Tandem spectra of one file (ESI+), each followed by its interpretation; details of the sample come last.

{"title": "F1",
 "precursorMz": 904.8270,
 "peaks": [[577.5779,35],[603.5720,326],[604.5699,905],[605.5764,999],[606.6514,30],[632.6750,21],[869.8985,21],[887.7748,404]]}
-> Composition C57H108NO6+; not identified further. Class: Glycerolipids. The selected precursor is its M+2 isotope peak. Confidence 0.91. It comes off at 1692 s.

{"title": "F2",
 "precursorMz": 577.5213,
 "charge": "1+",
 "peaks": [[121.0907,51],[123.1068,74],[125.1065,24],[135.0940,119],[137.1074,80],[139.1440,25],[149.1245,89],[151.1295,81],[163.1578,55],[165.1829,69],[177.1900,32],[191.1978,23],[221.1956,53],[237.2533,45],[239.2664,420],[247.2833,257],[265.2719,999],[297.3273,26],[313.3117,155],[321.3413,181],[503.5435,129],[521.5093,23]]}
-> Composition C37H69O4+; not identified further. This scan alone may not settle the call. Much of the strong signal is not assigned to this ion. It comes off at 1693 s.

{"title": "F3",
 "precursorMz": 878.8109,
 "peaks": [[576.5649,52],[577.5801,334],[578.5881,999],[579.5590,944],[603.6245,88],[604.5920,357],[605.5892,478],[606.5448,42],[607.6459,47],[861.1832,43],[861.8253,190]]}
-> Best ion formula, uncertain: C55H106NO6+. The selected precursor is its M+2 isotope peak. It comes off at 1694 s.

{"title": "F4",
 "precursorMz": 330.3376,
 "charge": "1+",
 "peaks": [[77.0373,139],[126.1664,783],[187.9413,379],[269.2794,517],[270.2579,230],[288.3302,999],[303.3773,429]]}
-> Composition C20H44NO2+; not identified further. This scan alone may not settle the call. Much of the strong signal is not assigned to this ion. It comes off at 1696 s.

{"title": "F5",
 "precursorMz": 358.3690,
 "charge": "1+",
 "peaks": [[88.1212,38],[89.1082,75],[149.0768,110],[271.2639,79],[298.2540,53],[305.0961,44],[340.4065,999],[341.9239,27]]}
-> Best ion formula, uncertain: C22H48NO2+. Much of the strong signal is not assigned to this ion. It comes off at 1698 s.

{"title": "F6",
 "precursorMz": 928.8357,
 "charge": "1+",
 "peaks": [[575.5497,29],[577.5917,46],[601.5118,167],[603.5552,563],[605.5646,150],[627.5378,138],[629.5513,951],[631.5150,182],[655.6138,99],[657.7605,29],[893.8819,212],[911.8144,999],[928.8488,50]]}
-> Composition C59H110NO6+; not identified further. It comes off at 1699 s.

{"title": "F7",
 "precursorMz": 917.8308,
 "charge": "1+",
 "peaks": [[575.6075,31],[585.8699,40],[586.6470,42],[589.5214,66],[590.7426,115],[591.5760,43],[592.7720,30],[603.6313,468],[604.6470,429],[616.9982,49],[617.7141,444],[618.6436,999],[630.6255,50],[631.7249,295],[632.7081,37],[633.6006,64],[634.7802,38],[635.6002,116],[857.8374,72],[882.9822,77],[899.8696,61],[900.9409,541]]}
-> Best ion formula, uncertain: C57H109N2O6+. Another ion of the same compound would help confirm this. It comes off at 1701 s.

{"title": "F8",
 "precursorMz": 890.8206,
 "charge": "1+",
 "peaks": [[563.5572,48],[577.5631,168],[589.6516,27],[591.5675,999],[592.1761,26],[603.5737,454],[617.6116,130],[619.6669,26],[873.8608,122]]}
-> Best ion formula, uncertain: C56H108NO6+. This scan alone may not settle the call. It comes off at 1703 s.

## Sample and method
Source: Homo sapiens
Mass spectrometer: LTQ Orbitrap Velos
This injection: treatment: viral protein orf6 plasmid; material: cells; strain: HEK293T; time: 48 h
Project: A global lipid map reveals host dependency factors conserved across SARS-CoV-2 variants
